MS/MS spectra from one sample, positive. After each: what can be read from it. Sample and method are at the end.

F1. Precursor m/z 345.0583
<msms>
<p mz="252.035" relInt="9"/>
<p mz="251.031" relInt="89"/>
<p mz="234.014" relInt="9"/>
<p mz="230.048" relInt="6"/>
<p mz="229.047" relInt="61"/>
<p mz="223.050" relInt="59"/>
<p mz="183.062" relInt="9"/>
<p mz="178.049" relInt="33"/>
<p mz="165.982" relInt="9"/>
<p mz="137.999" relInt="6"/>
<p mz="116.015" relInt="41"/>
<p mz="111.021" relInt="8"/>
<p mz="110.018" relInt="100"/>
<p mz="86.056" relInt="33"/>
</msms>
Candidate ion formulas, none certain: C13H17N2O5S2+ 0.15. It comes off at 2.7 min.

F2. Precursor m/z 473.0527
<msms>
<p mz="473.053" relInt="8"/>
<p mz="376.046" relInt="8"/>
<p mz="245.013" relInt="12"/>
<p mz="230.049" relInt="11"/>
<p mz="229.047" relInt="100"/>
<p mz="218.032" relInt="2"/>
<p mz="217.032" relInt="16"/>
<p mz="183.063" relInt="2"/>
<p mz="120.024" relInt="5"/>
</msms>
Candidate ion formulas, none certain: C20H20NaO8P2+ 0.10. It comes off at 2.7 min.

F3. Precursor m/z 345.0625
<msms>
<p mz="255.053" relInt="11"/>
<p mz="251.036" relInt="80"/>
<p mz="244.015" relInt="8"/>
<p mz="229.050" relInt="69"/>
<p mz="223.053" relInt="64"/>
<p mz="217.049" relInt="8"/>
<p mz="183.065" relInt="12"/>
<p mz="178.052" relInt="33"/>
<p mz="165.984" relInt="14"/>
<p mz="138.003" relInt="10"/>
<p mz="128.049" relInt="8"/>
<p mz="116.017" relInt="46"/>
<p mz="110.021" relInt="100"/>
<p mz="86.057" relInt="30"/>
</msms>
Unknown. It comes off at 2.7 min.

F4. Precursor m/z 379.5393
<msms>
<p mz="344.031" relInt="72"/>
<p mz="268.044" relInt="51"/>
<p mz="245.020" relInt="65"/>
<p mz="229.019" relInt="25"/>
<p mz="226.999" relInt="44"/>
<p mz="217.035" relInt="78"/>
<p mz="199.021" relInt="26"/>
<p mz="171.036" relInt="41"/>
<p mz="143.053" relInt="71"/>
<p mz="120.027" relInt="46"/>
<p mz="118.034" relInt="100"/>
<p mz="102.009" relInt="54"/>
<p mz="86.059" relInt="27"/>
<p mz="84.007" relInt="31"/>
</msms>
Fragments with one fitting formula: 86.059 C4H8NO+, 84.007 C3H2NO2+. It comes off at 2.7 min.

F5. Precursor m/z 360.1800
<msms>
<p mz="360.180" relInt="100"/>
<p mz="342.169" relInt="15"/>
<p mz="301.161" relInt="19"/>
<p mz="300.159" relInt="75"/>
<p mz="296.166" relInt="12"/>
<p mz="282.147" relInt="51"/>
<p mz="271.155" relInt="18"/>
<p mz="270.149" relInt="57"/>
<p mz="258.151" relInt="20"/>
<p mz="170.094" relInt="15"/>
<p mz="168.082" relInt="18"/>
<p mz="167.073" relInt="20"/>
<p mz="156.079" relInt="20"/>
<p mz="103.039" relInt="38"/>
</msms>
C20H26NO5+; most likely C20H25NO5 as [M+H]+. No structure assigned. Estimated probability 0.78. It comes off at 3.2 min.
Peaks:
- 103.039 C4H7O3+
- 156.079 C11H10N+
- 170.094 C12H12N+
- 270.149 C17H20NO2+ (C3H6O3 lost)
- 282.147 C18H20NO2+ (C2H6O3 lost)
- 296.166 C19H22NO2+ (CH2O2 + H2O lost)
- 300.159 C18H22NO3+ (C2H4O2 lost)
- 342.169 C20H24NO4+ (H2O lost)
- 360.180 C20H26NO5+ precursor

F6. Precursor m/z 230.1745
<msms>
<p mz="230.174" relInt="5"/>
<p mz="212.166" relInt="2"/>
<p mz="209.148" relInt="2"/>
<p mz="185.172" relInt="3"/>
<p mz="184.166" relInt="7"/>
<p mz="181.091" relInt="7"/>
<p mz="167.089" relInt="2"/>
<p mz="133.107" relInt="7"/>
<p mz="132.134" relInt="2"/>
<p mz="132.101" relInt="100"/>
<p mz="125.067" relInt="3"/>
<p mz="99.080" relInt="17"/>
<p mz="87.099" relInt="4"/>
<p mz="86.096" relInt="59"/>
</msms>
C12H24NO3+; most likely C12H23NO3 as [M+H]+. No structure assigned. Likely class: Carboxylic acids and derivatives. A better scan would help confirm this. Estimated probability 0.92. It comes off at 3.2 min.
Peaks:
- 86.096 C5H12N+
- 99.080 C6H11O+
- 132.101 C6H14NO2+ (C6H10O lost)
- 230.174 C12H24NO3+ precursor

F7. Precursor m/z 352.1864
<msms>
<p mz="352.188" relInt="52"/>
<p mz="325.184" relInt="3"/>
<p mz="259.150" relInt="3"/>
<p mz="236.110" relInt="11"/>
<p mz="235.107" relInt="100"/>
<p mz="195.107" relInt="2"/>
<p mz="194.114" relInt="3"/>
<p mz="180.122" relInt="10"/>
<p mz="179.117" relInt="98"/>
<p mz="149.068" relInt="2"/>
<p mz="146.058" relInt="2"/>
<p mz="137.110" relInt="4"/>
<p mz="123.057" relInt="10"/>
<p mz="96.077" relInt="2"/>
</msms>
Candidate ion formulas, none certain: C17H26N3O5+ 0.19. It comes off at 3.2 min.

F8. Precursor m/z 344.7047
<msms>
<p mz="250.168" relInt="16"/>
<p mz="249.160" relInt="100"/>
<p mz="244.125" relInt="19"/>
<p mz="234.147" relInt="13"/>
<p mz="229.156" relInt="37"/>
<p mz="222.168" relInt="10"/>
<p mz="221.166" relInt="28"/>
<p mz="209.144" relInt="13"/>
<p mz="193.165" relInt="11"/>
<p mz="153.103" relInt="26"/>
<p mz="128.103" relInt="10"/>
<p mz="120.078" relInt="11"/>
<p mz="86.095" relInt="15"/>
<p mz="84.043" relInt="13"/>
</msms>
Fragments with one fitting formula: 86.095 C5H12N+. Often a marker: 86.095 (leucine or isoleucine immonium); isomers are possible. It comes off at 3.2 min.

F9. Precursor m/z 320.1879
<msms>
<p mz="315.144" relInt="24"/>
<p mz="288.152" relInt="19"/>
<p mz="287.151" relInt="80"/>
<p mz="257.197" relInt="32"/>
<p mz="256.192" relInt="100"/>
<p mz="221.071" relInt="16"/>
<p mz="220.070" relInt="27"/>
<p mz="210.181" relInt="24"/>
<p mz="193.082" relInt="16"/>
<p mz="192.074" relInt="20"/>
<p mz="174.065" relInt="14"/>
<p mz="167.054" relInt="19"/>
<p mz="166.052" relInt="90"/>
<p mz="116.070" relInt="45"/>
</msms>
C15H30NO4S+; most likely C15H29NO4S as [M+H]+. No structure assigned. It comes off at 3.3 min.

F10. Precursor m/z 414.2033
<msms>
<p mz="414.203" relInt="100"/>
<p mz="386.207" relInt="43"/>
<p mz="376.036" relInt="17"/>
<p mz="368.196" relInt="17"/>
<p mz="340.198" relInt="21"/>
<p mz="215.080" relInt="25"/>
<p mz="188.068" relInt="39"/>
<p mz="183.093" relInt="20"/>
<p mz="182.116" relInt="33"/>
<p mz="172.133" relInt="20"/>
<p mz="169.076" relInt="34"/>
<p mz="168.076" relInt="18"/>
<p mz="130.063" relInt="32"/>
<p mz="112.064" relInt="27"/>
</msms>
Best ion formula, uncertain: C22H28N3O5+. Estimated probability 0.60. It comes off at 3.3 min.
Peaks:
- 130.063 C9H8N+
- 168.076 C7H10N3O2+
- 169.076 C11H9N2+
- 172.133 C9H18NO2+
- 182.116 C10H16NO2+
- 183.093 C12H11N2+
- 188.068 C11H10NO2+
- 215.080 C12H11N2O2+
- 368.196 C21H26N3O3+ (CH2O2 lost)
- 386.207 C21H28N3O4+ (CO lost)
- 414.203 C22H28N3O5+ precursor

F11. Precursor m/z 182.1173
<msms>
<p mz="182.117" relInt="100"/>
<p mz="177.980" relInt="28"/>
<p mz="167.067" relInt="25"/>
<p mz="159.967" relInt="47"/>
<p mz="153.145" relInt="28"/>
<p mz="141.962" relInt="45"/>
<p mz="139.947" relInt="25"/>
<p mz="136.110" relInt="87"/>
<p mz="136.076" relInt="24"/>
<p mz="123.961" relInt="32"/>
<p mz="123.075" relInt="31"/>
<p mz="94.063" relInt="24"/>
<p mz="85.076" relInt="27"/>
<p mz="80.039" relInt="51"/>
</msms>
The ion is C10H16NO2+. It comes off at 3.4 min.

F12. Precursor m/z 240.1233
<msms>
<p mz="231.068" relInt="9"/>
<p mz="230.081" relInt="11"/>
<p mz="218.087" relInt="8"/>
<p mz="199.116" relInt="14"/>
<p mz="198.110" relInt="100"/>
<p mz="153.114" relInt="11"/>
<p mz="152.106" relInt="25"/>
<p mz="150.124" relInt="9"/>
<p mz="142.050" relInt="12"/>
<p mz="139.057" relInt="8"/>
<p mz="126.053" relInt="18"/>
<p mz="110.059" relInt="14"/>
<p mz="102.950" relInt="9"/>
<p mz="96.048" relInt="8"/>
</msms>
Best ion formula, uncertain: C12H18NO4+. Estimated probability 0.63. It comes off at 3.4 min.
Peaks:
- 110.059 C6H8NO+
- 126.053 C6H8NO2+
- 142.050 C6H8NO3+ (C6H10O lost)
- 152.106 C9H14NO+ (C3H4O3 lost)
- 198.110 C10H16NO3+ (C2H2O lost)
Structure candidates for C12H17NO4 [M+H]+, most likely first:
- N-[1-(4-methoxy-6-oxopyran-2-yl)-2-methylpropyl]acetamide, COc1cc(C(NC(C)=O)C(C)C)oc(=O)c1, p=0.14
- not listed, p=0.86

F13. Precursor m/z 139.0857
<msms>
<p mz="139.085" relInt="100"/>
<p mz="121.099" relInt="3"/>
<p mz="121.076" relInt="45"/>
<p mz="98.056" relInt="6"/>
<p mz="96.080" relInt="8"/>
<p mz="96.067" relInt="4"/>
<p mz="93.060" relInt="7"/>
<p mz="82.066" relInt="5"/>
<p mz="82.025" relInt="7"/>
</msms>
Best ion formula, uncertain: C7H11N2O+. Estimated probability 0.52. It comes off at 3.4 min.
Peaks:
- 82.066 C5H8N+ (C2H3NO lost)
- 96.080 C6H10N+ (HNCO lost)
- 121.076 C7H9N2+ (H2O lost)
- 139.085 C7H11N2O+ precursor
Structure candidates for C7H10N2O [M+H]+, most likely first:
- 2,3,3a,4-tetrahydro-1H-indazol-4-ol, OC1C=CC=C2NNCC21, p=0.20
- (5-cyclopropyl-1H-imidazol-2-yl)methanol, OCc1ncc(C2CC2)[nH]1, p=0.03
- not listed, p=0.77

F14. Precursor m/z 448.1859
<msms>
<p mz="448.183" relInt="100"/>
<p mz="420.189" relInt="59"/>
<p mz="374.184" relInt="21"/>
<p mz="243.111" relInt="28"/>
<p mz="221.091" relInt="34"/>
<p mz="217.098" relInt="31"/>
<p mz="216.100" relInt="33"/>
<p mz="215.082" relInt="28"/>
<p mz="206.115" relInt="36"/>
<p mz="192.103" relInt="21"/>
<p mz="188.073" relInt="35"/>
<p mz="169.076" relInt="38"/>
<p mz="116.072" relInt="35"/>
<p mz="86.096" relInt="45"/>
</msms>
Best ion formula, uncertain: C25H26N3O5+. A better scan would help confirm this. Estimated probability 0.80. It comes off at 3.4 min.
Peaks:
- 86.096 C5H12N+
- 116.072 C5H10NO2+
- 169.076 C11H9N2+
- 192.103 C11H14NO2+
- 215.082 C12H11N2O2+
- 216.100 C13H14NO2+
- 221.091 C11H13N2O3+
- 243.111 C14H15N2O2+
- 374.184 C23H24N3O2+ (C2H2O3 lost)
- 420.189 C24H26N3O4+ (CO lost)
- 448.183 C25H26N3O5+ precursor

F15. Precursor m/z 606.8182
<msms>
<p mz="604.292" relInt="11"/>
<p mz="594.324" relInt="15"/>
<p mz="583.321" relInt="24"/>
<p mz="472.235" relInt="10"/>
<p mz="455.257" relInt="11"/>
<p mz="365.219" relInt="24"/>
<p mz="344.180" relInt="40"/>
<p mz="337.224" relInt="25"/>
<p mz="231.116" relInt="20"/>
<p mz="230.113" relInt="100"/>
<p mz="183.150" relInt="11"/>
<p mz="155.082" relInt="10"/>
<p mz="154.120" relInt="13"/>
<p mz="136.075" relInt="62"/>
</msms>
Unknown. It comes off at 3.4 min.

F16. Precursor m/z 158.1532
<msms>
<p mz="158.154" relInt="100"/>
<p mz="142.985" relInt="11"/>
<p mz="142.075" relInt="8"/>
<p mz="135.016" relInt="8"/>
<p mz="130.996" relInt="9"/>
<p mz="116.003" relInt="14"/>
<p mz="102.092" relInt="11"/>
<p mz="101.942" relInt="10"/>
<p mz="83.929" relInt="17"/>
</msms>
Best ion formula, uncertain: C9H20NO+. A better scan would help confirm this. It comes off at 3.4 min.

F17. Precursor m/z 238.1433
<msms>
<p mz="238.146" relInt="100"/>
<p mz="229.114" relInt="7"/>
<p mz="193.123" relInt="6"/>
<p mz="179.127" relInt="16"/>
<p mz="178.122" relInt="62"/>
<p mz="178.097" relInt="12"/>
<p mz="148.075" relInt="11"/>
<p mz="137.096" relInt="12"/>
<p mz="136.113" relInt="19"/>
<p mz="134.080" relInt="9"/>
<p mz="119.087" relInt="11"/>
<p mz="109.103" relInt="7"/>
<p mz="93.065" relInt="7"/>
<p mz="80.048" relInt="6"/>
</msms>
Best ion formula, uncertain: C13H20NO3+. Estimated probability 0.64. It comes off at 3.5 min.
Peaks:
- 80.048 C5H6N+
- 134.080 C5H12NO3+
- 136.113 C9H14N+
- 137.096 C9H13O+
- 148.075 C9H10NO+ (C4H10O2 lost)
- 178.122 C11H16NO+ (C2H4O2 lost)
- 193.123 C12H17O2+ (CH3NO lost)
- 238.146 C13H20NO3+ precursor

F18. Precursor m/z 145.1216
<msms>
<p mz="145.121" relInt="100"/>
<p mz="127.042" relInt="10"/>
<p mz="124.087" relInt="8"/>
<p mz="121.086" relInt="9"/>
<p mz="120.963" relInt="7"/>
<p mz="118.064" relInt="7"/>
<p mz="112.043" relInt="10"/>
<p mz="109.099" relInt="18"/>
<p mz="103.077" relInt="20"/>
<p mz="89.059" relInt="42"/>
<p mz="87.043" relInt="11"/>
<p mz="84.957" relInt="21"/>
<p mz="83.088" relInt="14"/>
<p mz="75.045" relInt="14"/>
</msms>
C8H17O2+; most likely C8H16O2 as [M+H]+. No structure assigned. It comes off at 3.5 min.

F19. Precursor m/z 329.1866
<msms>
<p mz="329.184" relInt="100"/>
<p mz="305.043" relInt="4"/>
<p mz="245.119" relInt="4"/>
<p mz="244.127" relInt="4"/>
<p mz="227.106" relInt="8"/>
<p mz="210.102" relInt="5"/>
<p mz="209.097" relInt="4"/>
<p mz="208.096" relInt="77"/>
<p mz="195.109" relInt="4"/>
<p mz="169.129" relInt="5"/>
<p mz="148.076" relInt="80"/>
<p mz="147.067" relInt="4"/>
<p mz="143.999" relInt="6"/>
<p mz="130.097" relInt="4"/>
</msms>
Best ion formula, uncertain: C19H25N2O3+. Estimated probability 0.60. It comes off at 3.6 min.
Peaks:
- 148.076 C9H10NO+
- 208.096 C11H14NO3+
- 227.106 C15H15O2+
- 329.184 C19H25N2O3+ precursor

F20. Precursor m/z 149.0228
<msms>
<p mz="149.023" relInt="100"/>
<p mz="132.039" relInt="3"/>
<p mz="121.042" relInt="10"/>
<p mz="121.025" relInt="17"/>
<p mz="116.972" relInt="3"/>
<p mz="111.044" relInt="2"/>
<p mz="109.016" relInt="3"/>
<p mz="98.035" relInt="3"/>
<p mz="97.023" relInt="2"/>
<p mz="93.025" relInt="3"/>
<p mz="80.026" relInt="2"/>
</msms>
The ion is C8H5O3+. It comes off at 3.6 min.

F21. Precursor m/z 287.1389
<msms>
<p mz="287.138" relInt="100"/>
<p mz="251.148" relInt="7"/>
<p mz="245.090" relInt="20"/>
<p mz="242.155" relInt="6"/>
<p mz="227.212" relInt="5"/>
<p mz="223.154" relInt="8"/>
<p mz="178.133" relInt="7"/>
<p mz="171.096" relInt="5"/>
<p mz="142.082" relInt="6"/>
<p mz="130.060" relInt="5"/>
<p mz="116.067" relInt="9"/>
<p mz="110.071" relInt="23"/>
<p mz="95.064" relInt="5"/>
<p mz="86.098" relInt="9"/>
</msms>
Best ion formula, uncertain: C16H19N2O3+. It comes off at 3.7 min.

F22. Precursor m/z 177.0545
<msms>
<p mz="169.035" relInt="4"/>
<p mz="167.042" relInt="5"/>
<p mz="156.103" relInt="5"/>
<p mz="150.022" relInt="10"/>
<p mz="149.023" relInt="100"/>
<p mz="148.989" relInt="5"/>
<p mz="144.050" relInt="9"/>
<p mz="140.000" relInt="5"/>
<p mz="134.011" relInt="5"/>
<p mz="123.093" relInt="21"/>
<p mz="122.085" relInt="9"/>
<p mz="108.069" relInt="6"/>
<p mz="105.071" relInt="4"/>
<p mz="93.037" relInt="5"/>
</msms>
[M+H-H2O]+ of C10H10O4; best candidate, uncertain: Monoethyl phthalate, CCOC(=O)c1ccccc1C(=O)O. A better scan would help confirm this. Estimated probability 0.70. It comes off at 3.7 min.
Peaks:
- 149.023 C8H5O3+ (C2H4 lost)
Structure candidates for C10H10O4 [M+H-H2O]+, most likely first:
- Monoethyl phthalate, CCOC(=O)c1ccccc1C(=O)O, p=0.70
- not listed, p=0.30

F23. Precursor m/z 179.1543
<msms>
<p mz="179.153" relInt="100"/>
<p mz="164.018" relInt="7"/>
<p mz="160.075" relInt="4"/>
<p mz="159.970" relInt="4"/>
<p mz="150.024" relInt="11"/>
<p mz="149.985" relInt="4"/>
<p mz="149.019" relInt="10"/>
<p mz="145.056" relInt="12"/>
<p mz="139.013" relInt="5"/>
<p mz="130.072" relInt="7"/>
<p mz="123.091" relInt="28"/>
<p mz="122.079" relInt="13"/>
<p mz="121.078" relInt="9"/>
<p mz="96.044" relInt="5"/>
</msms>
C11H19N2+; most likely C11H18N2 as [M+H]+. No structure assigned. It comes off at 3.7 min.

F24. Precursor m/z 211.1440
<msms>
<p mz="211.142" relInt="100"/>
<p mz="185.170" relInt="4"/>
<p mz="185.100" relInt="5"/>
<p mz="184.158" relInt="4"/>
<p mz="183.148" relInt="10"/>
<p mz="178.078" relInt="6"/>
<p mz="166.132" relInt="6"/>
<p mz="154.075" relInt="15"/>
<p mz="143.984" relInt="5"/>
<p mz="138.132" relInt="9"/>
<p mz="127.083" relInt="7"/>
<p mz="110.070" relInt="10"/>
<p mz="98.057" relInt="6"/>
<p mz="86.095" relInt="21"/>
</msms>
Tentatively Cyclo(proline-leucine), CC(C)CC1NC(=O)C2CCCN2C1=O or a related isomer (C11H18N2O2, [M+H]+). It comes off at 3.8 min.

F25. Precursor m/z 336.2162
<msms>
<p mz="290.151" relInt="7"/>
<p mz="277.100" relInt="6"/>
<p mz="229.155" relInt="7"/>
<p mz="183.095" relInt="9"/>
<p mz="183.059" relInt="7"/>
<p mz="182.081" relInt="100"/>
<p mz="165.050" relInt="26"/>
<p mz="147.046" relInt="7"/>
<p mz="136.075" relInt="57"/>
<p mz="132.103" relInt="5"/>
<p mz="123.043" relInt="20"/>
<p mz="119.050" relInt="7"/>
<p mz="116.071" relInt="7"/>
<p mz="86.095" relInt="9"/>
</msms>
Tentatively C10:0 N-Acyl Tyrosine, CCCCCCCCCC(=O)NC(Cc1ccc(O)cc1)C(=O)O or a related isomer (C19H29NO4, [M+H]+). Likely class: Carboxylic acids and derivatives. Estimated probability 0.58. It comes off at 3.8 min.
Peaks:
- 86.095 C5H12N+
- 116.071 C5H10NO2+
- 119.050 C8H7O+
- 123.043 C7H7O2+
- 132.103 C6H14NO2+
- 136.075 C8H10NO+
- 182.081 C9H12NO3+
Structure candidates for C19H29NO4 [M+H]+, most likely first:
- C10:0 N-Acyl Tyrosine, CCCCCCCCCC(=O)NC(Cc1ccc(O)cc1)C(=O)O, p=0.43
- not listed, p=0.57

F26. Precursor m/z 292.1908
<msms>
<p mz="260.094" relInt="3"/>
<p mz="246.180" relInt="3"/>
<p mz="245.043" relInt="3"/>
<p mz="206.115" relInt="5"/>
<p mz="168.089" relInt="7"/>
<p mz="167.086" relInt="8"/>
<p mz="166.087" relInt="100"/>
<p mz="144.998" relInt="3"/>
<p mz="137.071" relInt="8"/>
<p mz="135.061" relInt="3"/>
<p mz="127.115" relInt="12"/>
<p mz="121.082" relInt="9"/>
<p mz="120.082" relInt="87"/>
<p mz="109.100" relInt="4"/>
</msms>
C17H26NO3+; most likely C17H25NO3 as [M+H]+. No structure assigned. A better scan would help confirm this. Estimated probability 0.91. It comes off at 3.9 min.
Peaks:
- 120.082 C8H10N+
- 166.087 C9H12NO2+
- 206.115 C12H16NO2+ (C5H10O lost)
Structure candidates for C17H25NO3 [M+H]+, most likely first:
- Phe-C8:0, CCCCCCCC(=O)NC(Cc1ccccc1)C(=O)O, p=0.19
- CC(C)CCCCC(=O)NC(Cc1ccccc1)C(=O)O (in silico), p=0.03
- not listed, p=0.78

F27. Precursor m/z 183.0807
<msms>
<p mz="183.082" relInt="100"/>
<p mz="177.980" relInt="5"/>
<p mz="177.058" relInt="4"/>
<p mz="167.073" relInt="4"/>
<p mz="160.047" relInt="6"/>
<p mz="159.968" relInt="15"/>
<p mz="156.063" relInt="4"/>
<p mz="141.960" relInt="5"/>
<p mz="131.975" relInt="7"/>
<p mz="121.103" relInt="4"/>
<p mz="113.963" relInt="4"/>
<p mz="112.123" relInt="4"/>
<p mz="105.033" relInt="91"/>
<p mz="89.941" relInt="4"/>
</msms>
Best ion formula, uncertain: C13H11O+. May be an in-source fragment. Estimated probability 0.69. It comes off at 3.9 min.
Peaks:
- 105.033 C7H5O+ (C6H6 lost)
- 183.082 C13H11O+ precursor

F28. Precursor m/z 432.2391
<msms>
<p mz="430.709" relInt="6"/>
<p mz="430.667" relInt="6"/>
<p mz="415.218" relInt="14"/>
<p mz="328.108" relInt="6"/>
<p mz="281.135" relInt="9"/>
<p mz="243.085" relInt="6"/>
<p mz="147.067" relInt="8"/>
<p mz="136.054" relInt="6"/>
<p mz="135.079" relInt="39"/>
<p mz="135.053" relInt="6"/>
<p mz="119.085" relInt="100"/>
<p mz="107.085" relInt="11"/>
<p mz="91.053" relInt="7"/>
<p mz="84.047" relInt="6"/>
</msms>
The ion is C24H34NO6+. A better scan would help confirm this. Estimated probability 0.92. It comes off at 4.1 min.
Peaks:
- 91.053 C7H7+
- 107.085 C8H11+
- 119.085 C9H11+
- 135.079 C9H11O+
- 243.085 C11H15O6+
- 281.135 C15H21O5+

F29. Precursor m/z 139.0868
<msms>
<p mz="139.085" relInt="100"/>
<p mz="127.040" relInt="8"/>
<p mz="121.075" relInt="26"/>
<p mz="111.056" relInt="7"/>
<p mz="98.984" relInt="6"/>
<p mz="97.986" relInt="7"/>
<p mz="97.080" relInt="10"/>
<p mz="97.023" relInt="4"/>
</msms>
The ion is C7H11N2O+. A better scan would help confirm this. It comes off at 4.5 min.

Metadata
Organism listed for the study: Escherichia coli
Instrument: maXis 4G
Sample: extract: solid-phase extraction, methanol eluate; medium: tryptic soy broth; material: culture supernatant
Title: AMG Bloom Attack
